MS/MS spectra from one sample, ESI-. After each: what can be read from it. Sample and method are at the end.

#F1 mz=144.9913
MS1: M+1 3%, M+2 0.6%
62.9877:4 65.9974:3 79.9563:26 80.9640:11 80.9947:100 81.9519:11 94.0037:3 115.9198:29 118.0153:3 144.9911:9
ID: Likely inorganic or metal-containing ion. Estimated probability 0.80. Eluted at 883 s. Collision energy 30.

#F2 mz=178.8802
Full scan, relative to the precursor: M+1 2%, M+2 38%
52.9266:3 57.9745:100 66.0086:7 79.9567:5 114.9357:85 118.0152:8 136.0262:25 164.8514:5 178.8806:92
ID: Likely inorganic or metal-containing ion. Estimated probability 0.80. Eluted at 887 s. Collision energy 30.

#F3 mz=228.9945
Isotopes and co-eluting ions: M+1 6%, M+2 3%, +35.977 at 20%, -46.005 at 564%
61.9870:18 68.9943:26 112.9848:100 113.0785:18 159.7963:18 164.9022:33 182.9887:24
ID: The ion is C4H3F6O4-. Eluted at 889 s. Collision energy 30.

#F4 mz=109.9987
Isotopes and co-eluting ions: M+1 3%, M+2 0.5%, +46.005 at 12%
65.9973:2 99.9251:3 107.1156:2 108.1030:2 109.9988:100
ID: Likely inorganic or metal-containing ion. A better scan would help confirm this. Estimated probability 0.73. Eluted at 892 s. Collision energy 30.

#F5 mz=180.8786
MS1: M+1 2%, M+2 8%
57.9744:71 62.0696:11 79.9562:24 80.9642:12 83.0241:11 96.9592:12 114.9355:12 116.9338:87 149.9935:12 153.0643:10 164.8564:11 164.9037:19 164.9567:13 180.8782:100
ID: Likely inorganic or metal-containing ion. Estimated probability 0.80. Eluted at 895 s. Collision energy 30.

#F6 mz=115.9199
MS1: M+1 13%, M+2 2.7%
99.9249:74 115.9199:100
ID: Likely inorganic or metal-containing ion. Estimated probability 0.80. Eluted at 896 s. Collision energy 30.

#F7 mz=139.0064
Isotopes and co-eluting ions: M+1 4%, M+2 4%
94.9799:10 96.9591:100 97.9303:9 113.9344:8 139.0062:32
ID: Ion C3H7O4S-, likely [M-H]- of C3H8O4S; structure open. Estimated probability 0.85. Eluted at 896 s. Collision energy 30.
Chance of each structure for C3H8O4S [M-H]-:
  propan-2-yl hydrogen sulfate, CC(C)OS(=O)(=O)O (0.24)
  propyl hydrogen sulfate, CCCOS(=O)(=O)O (0.21)
  2-hydroxypropane-1-sulfonic acid, CC(O)CS(=O)(=O)O (0.05)
  not listed (0.50)
Assigned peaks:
  94.9799: CH3O3S- (loss of C2H4O)
  96.9591: HO4S- (loss of C3H6)
  139.0062: C3H7O4S- precursor

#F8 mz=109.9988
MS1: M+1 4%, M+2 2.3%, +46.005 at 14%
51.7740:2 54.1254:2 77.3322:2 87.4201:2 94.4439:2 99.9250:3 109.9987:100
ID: Likely inorganic or metal-containing ion. A better scan would help confirm this. Estimated probability 0.76. Eluted at 899 s. Collision energy 30.

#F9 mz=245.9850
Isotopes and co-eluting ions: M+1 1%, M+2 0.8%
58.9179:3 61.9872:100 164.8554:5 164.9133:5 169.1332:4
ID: Likely inorganic or metal-containing ion. A better scan would help confirm this. Estimated probability 0.78. Eluted at 900 s. Collision energy 30.

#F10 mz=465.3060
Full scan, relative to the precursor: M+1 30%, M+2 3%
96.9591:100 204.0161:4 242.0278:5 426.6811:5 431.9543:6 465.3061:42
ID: [M-H]- of C27H46O4S; a weak lead is cholesterol sulfate, CC(C)CCCC(C)C1CCC2C3CC=C4CC(OS(=O)(=O)O)CCC4(C)C3CCC12C or something close to it. Estimated probability 0.52. Eluted at 910 s. Collision energy 30.
Chance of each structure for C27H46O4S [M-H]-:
  cholesterol sulfate, CC(C)CCCC(C)C1CCC2C3CC=C4CC(OS(=O)(=O)O)CCC4(C)C3CCC12C (0.48)
  not listed (0.52)
Assigned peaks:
  96.9591: HO4S-
  465.3061: C27H45O4S- precursor

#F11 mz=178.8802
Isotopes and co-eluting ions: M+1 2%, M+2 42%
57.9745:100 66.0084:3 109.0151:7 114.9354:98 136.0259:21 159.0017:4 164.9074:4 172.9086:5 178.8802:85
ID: Likely inorganic or metal-containing ion. Estimated probability 0.80. Eluted at 910 s. Collision energy 30.

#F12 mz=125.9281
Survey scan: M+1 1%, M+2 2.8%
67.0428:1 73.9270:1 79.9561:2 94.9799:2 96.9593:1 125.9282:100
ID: Likely inorganic or metal-containing ion. Estimated probability 0.65. Eluted at 911 s. Collision energy 30.

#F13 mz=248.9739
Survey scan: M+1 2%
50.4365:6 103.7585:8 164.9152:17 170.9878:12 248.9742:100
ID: Likely inorganic or metal-containing ion. A better scan would help confirm this. Estimated probability 0.78. Eluted at 915 s. Collision energy 30.

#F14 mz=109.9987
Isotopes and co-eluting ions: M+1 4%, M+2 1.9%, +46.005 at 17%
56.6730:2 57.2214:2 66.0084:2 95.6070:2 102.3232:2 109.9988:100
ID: Likely inorganic or metal-containing ion. A better scan would help confirm this. Estimated probability 0.78. Eluted at 915 s. Collision energy 30.

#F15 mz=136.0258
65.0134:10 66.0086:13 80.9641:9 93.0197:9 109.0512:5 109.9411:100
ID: Ion C4H2N5O-, likely [M-H]- of C4H3N5O; structure open. The spectrum may be mixed. Eluted at 921 s. Collision energy 30.

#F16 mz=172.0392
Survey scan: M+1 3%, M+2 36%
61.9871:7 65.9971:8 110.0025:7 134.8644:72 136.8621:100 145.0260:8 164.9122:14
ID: Likely inorganic or metal-containing ion. Estimated probability 0.80. Eluted at 922 s. Collision energy 30.

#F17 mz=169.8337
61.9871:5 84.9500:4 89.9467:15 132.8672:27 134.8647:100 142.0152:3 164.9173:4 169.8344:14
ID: Likely inorganic or metal-containing ion. Estimated probability 0.80. Eluted at 922 s. Collision energy 30.

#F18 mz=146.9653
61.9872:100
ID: Likely inorganic or metal-containing ion. A better scan would help confirm this. Estimated probability 0.77. Eluted at 923 s. Collision energy 30.

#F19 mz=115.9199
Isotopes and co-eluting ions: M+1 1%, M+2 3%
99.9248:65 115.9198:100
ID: Likely inorganic or metal-containing ion. Estimated probability 0.80. Eluted at 923 s. Collision energy 30.

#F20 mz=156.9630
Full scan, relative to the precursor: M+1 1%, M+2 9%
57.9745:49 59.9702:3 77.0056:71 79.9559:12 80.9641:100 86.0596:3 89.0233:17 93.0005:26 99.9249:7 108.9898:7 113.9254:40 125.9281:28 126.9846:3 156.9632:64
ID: Likely inorganic or metal-containing ion. Estimated probability 0.80. Eluted at 923 s. Collision energy 30.

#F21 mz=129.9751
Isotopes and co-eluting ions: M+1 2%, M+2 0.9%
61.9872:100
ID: Likely inorganic or metal-containing ion. A better scan would help confirm this. Estimated probability 0.78. Eluted at 924 s. Collision energy 30.

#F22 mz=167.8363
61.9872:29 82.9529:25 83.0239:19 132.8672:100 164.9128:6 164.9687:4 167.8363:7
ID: Likely inorganic or metal-containing ion. Estimated probability 0.80. Eluted at 924 s. Collision energy 30.

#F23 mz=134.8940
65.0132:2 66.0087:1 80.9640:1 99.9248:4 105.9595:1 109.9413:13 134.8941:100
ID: Likely inorganic or metal-containing ion. Estimated probability 0.80. Eluted at 924 s. Collision energy 30.

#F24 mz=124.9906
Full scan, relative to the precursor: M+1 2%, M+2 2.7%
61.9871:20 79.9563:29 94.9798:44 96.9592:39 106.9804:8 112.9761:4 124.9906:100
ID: Likely inorganic or metal-containing ion. Estimated probability 0.80. Eluted at 924 s. Collision energy 30.

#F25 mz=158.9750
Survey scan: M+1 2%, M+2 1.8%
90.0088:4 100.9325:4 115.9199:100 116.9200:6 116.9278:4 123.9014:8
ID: Likely inorganic or metal-containing ion. Estimated probability 0.80. Eluted at 926 s. Collision energy 30.

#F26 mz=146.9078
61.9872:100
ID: Likely inorganic or metal-containing ion. A better scan would help confirm this. Estimated probability 0.78. The spectrum may be mixed. Eluted at 926 s. Collision energy 30.

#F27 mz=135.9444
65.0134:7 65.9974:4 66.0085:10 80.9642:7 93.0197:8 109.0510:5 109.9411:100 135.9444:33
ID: Likely inorganic or metal-containing ion. Estimated probability 0.80. The spectrum may be mixed. Eluted at 927 s. Collision energy 30.

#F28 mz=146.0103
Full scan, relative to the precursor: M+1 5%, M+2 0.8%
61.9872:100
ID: Likely inorganic or metal-containing ion. A better scan would help confirm this. Estimated probability 0.78. Eluted at 928 s. Collision energy 30.

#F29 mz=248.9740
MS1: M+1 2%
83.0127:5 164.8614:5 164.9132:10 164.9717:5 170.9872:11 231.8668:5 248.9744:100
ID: Likely inorganic or metal-containing ion. Estimated probability 0.65. Eluted at 928 s. Collision energy 30.

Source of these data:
Organism: Homo sapiens
Acquired on: Thermo Q Exactive Orbitrap
Preparation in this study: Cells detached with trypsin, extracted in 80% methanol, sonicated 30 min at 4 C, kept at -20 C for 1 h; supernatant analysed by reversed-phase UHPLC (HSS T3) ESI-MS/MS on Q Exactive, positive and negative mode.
This injection: material: cultured cells; method: negative mode, reversed phase; time: 24 h; treatment: normoxia (control); strain: T24 bladder cancer cell line
Title: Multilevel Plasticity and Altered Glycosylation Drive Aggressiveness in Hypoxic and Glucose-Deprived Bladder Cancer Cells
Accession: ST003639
